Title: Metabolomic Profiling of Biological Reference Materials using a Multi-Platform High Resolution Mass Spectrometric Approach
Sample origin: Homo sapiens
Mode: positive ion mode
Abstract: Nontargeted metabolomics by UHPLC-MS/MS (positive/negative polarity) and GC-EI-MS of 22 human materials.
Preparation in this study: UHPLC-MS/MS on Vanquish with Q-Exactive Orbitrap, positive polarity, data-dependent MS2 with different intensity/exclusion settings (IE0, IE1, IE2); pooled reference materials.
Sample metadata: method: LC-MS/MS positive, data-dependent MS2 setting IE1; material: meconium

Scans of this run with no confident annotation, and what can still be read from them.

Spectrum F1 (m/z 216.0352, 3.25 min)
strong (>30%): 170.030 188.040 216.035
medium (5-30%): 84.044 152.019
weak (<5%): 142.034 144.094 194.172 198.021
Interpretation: Precursor loses CO to 188.040, CH2O2 to 170.030. No formula scored well. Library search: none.

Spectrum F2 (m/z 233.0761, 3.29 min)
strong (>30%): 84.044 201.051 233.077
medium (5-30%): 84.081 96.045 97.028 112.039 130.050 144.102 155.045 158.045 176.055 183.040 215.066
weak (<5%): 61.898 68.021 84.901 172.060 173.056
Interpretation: Precursor loses CH4O to 201.051, C2H5NO2 to 158.045. Assigned ions: 201.051 C7H9N2O5+, 158.045 C6H8NO4+, 155.045 C6H7N2O3+, 130.050 C5H8NO3+, 97.028 C5H5O2+, 84.044 C4H6NO+. Ion formula probably C8H13N2O6+.

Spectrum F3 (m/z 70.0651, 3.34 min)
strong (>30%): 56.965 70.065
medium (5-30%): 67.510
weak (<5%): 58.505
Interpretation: The ion is C4H8N+. Another ion of the same compound would help confirm this. Some main peaks are unassigned, so the spectrum may be mixed.

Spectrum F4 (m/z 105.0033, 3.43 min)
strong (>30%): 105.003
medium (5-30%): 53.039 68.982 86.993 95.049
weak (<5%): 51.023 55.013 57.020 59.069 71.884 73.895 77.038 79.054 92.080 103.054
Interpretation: Precursor loses H2O to 86.993, 2 H2O to 68.982. No formula scored well. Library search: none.

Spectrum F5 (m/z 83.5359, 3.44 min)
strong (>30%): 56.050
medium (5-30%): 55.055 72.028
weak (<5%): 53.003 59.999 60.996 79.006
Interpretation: No formula scored well. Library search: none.

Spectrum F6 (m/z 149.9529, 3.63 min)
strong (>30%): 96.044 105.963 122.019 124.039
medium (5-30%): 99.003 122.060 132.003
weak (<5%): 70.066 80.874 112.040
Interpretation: Precursor loses CO2 to 105.963. No formula scored well. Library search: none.

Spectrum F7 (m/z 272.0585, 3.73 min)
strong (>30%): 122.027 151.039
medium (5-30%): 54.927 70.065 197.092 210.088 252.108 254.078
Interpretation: Assigned ions: 151.039 C8H7O3+, 122.027 C3H8NO2S+, 70.065 C4H8N+. Ion formula probably C11H14NO5S+.

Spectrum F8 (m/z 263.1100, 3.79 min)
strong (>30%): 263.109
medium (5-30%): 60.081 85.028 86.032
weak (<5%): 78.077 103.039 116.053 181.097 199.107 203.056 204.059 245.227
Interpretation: By mass alone: 85.028 C4H5O2+, 60.081 C3H10N+. No formula scored well. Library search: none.

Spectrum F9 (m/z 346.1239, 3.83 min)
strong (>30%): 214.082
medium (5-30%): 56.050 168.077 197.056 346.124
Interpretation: Precursor loses C5H8O4 to 214.082. Peaks explained: 214.082 C8H12N3O4+, 197.056 C8H9N2O4+, 168.077 C7H10N3O2+, 56.050 C3H6N+. Tentatively 3-(3-amino-3-carboxypropyl)uridine, NC(CCn1c(=O)ccn(C2OC(CO)C(O)C2O)c1=O)C(=O)O (C13H19N3O8, [M+H]+).
Candidates for C13H19N3O8 [M+H]+, with the chance of each: 3-(3-amino-3-carboxypropyl)uridine, NC(CCn1c(=O)ccn(C2OC(CO)C(O)C2O)c1=O)C(=O)O (0.66); none of these (0.34)

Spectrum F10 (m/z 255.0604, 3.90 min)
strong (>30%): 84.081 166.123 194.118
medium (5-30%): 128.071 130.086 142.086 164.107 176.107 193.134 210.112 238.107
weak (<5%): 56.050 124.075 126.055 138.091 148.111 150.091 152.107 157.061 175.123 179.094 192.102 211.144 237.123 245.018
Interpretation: By mass alone: 130.086 C6H12NO2+, 128.071 C6H10NO2+. No formula scored well. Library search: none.

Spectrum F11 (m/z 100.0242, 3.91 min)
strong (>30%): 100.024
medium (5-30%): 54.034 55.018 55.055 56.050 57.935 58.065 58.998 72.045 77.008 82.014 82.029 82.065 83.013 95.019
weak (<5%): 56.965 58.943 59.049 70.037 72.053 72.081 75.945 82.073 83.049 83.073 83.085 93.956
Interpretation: Precursor loses H2O to 82.014. No formula scored well. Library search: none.

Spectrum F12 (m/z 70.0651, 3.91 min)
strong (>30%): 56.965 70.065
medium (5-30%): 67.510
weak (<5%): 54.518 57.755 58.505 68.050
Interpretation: Ion formula probably C4H8N+.

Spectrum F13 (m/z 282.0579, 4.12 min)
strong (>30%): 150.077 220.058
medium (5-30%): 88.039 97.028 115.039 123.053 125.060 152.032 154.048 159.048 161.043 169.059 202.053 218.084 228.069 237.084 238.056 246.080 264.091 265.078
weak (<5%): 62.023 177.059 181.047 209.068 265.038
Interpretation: By mass alone: 125.060 C7H9O2+, 115.039 C5H7O3+, 97.028 C5H5O2+, 88.039 C3H6NO2+. No formula scored well. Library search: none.

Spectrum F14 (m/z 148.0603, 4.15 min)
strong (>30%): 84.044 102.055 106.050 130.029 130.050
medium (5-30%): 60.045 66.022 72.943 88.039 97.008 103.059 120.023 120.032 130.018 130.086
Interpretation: Precursor loses H2O to 130.050, C2H2O to 106.050, CH2O2 to 102.055, CH2O2 + H2O to 84.044. Main product ions: 130.050 C5H8NO3+, 106.050 C3H8NO3+, 84.044 C4H6NO+. C5H10NO4+; most likely C5H9NO4 as [M+H]+. No structure assigned.
Candidates for C5H9NO4 [M+H]+, with the chance of each: glutamic acid, NC(CCC(=O)O)C(=O)O (0.39); N-acetylserine, CC(=O)NC(CO)C(=O)O (0.10); none of these (0.51)

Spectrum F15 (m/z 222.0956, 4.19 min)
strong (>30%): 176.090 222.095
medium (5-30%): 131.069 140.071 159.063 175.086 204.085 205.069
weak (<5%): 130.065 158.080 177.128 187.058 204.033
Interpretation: Precursor loses CH2O2 to 176.090. The ion is C11H13N2O3+. The selected precursor is its M+1 isotope peak.

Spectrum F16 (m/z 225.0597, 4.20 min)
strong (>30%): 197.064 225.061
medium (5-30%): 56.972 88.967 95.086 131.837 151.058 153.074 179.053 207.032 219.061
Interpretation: Precursor loses CH2O2 to 179.053, C2H2O3 to 151.058. By mass alone: 95.086 C7H11+. No formula scored well. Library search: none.

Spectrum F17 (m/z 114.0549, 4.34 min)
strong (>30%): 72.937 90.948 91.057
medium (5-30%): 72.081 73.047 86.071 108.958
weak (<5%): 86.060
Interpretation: Ion formula probably C5H8NO2+. May be an in-source fragment. Some main peaks are unassigned, so the spectrum may be mixed.

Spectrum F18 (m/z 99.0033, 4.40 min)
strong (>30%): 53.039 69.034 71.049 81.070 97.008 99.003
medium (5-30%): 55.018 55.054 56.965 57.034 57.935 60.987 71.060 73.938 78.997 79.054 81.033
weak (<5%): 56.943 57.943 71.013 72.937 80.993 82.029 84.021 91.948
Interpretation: Precursor loses HF to 78.997. No formula scored well. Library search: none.

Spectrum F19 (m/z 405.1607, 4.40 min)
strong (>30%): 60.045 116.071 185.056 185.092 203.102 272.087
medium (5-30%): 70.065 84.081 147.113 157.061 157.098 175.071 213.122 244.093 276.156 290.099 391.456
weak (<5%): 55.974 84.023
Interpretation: Fragment formulas: 272.087 C10H14N3O6+, 185.092 C8H13N2O3+, 116.071 C5H10NO2+. Ion formula probably C15H25N4O9+.
Candidates for C15H24N4O9 [M+H]+, with the chance of each: NC(CO)C(=O)NC(CC(=O)O)C(=O)NC(CO)C(=O)N1CCCC1C(=O)O (in silico) (0.10); none of these (0.90)
